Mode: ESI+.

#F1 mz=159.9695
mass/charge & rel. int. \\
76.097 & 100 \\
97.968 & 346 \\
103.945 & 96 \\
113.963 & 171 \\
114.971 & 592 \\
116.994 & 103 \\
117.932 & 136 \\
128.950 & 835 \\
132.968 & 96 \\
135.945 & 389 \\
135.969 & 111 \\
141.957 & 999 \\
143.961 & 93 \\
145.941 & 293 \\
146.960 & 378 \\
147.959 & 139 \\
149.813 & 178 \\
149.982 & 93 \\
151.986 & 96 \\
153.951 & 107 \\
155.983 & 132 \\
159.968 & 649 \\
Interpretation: Likely inorganic or metal-containing ion. Retention time: 884 s.

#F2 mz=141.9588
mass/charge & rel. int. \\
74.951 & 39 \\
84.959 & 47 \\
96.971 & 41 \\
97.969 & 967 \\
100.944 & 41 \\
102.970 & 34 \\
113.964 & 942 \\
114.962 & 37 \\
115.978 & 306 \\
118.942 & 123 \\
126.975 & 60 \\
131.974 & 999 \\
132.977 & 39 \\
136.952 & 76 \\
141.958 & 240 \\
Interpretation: Likely inorganic or metal-containing ion. Retention time: 889 s.

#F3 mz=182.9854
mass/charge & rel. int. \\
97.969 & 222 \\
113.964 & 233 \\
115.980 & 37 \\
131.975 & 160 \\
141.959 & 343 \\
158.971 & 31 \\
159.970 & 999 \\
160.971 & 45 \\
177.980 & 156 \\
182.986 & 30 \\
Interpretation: Likely inorganic or metal-containing ion. Retention time: 890 s.

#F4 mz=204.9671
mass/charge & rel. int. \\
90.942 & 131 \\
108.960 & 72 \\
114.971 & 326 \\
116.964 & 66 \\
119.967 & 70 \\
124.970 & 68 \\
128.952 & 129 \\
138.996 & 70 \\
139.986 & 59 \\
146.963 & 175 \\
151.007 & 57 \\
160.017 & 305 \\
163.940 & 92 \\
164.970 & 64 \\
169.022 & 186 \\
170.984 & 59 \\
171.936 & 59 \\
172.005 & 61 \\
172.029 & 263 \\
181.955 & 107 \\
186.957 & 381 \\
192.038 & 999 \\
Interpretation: Likely inorganic or metal-containing ion. Retention time: 894 s.

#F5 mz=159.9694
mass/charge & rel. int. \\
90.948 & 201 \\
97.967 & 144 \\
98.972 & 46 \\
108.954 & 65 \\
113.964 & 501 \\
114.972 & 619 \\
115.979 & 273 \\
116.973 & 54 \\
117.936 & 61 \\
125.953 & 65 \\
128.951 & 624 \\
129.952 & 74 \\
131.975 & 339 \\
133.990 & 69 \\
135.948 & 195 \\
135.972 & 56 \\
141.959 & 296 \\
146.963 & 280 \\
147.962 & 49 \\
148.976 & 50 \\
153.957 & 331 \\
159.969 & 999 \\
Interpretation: Likely inorganic or metal-containing ion. Retention time: 889 s.

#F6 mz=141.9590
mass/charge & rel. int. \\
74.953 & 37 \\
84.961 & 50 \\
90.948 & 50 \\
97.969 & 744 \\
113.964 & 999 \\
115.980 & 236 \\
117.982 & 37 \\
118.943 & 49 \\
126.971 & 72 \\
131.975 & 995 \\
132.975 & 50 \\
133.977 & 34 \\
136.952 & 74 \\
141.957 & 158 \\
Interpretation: Likely inorganic or metal-containing ion. Retention time: 888 s.

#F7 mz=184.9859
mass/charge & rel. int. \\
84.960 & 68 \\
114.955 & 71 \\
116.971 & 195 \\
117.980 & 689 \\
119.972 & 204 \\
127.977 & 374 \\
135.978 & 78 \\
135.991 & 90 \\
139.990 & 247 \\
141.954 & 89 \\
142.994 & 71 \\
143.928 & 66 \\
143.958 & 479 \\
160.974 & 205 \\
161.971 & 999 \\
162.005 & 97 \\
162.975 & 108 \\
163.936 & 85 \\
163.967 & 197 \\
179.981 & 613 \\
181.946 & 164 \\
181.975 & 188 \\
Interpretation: Likely inorganic or metal-containing ion. Retention time: 883 s.

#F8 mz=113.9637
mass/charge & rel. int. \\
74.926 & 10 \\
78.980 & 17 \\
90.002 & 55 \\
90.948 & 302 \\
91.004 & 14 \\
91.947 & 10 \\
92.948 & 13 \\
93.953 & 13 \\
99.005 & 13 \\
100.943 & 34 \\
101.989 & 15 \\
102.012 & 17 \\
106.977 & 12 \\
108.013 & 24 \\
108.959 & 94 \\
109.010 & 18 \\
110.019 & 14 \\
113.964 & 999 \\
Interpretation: Likely inorganic or metal-containing ion. Retention time: 885 s.

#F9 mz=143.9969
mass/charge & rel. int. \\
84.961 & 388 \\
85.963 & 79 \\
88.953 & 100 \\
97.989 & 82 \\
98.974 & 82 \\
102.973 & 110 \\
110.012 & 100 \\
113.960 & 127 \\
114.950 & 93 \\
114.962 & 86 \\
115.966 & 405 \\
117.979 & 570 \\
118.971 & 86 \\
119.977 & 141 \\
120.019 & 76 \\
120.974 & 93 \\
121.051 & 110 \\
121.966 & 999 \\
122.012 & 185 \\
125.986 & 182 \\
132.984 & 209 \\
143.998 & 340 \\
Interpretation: Likely inorganic or metal-containing ion. Retention time: 885 s.

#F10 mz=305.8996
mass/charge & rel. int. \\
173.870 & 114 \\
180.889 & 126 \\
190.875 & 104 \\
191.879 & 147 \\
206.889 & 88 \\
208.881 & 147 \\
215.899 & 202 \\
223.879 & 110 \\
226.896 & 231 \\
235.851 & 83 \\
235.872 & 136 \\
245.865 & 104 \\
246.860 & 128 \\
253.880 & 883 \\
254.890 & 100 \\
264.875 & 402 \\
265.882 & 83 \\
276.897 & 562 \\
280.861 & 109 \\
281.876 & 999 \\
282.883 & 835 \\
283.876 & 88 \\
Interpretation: Likely inorganic or metal-containing ion. Retention time: 893 s.

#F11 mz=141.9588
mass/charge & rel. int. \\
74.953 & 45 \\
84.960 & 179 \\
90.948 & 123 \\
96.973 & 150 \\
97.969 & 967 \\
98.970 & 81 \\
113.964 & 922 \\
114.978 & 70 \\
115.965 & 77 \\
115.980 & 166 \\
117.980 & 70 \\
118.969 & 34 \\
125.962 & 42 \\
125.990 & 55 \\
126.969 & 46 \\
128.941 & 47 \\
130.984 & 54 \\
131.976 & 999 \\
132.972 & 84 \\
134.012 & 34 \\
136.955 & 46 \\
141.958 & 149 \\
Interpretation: Likely inorganic or metal-containing ion. Retention time: 886 s.

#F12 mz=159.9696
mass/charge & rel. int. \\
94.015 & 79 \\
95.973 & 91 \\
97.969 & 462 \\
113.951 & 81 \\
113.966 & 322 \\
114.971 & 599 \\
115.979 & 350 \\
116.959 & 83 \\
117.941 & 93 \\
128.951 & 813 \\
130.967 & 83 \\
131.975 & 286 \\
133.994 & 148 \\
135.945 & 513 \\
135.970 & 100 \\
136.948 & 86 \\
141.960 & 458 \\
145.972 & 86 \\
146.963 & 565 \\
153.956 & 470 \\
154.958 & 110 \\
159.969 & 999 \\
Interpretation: Likely inorganic or metal-containing ion. Retention time: 886 s.

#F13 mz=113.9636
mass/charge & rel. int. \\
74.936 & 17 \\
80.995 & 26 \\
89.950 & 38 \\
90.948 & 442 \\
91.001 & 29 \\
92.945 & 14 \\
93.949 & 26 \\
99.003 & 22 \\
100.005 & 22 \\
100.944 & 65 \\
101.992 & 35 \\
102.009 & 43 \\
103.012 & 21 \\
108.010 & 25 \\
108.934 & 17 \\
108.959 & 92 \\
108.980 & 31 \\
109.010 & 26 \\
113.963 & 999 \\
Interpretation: Likely inorganic or metal-containing ion. Retention time: 884 s.

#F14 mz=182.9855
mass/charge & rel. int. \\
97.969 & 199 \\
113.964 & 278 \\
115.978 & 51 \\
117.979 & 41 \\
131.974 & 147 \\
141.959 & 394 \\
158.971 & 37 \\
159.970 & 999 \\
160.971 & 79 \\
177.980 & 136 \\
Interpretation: Likely inorganic or metal-containing ion. Retention time: 886 s.

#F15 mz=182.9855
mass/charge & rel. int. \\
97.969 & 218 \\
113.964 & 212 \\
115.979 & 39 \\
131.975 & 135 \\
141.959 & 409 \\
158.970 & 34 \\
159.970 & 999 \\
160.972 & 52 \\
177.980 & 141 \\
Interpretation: Likely inorganic or metal-containing ion. Retention time: 887 s.

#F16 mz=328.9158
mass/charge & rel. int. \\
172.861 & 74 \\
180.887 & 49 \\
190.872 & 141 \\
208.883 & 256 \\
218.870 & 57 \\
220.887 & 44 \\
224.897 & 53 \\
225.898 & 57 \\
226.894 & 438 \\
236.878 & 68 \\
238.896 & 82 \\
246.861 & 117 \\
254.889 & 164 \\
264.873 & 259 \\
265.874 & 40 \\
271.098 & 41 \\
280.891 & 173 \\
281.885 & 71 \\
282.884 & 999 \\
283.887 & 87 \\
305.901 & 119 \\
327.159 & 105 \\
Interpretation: Likely inorganic or metal-containing ion. Retention time: 894 s.

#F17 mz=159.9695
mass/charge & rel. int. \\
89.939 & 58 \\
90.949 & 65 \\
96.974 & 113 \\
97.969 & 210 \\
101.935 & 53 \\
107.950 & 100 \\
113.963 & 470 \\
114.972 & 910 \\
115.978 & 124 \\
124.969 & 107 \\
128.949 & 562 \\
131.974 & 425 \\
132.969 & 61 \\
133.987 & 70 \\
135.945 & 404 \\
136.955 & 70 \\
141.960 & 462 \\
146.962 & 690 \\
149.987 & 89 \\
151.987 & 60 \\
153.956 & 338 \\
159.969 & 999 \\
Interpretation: Likely inorganic or metal-containing ion. Retention time: 887 s.

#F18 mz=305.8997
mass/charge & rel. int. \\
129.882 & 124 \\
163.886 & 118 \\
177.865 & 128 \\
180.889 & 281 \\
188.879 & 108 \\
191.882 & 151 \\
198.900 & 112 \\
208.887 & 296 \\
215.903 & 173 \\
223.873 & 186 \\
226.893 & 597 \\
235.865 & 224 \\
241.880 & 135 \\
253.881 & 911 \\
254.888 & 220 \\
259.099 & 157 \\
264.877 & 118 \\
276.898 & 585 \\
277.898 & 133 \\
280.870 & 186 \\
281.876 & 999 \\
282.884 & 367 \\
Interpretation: Likely inorganic or metal-containing ion. A better scan would help confirm this. Retention time: 893 s.

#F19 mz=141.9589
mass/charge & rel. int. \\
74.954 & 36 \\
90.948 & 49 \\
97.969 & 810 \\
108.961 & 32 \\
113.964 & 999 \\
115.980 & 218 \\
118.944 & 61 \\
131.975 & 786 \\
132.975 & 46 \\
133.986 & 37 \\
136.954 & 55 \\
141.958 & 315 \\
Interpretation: Likely inorganic or metal-containing ion. Retention time: 890 s.

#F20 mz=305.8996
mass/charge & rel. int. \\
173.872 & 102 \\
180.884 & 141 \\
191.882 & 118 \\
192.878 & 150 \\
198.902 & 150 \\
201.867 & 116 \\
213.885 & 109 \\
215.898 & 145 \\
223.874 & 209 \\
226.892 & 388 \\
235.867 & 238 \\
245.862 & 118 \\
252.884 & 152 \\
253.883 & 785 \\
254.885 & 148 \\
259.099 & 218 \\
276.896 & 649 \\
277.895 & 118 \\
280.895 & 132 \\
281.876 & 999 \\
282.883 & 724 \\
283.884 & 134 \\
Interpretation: Likely inorganic or metal-containing ion. A better scan would help confirm this. Retention time: 894 s.

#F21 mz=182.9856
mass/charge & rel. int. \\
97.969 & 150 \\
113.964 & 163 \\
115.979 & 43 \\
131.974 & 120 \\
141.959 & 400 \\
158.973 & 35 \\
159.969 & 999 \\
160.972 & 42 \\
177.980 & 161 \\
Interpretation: Likely inorganic or metal-containing ion. Retention time: 889 s.

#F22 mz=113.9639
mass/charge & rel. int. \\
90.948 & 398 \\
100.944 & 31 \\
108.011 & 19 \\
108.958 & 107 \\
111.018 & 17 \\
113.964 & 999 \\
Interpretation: Likely inorganic or metal-containing ion. Retention time: 886 s.

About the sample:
Source: Citrus sinensis
MS platform: maXis 4G
Preparation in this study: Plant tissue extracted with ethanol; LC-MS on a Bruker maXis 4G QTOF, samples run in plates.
Genotype: rootstock: Swingle
Material: Leaf
Hlb disease rating: 4
Strain: Valencia
Health: Sick
Dataset: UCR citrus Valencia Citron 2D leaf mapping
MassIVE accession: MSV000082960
